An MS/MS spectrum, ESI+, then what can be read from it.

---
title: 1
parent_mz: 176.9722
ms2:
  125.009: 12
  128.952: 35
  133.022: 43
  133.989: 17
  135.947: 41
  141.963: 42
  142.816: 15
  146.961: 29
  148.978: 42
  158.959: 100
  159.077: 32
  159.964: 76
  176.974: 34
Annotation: Ion formula probably CH7O6P2+. Some main peaks are unassigned, so the spectrum may be mixed. RT 0.9 min.

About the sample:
Species named by the depositors: Homo sapiens
Mass spectrometer: maXis
Preparation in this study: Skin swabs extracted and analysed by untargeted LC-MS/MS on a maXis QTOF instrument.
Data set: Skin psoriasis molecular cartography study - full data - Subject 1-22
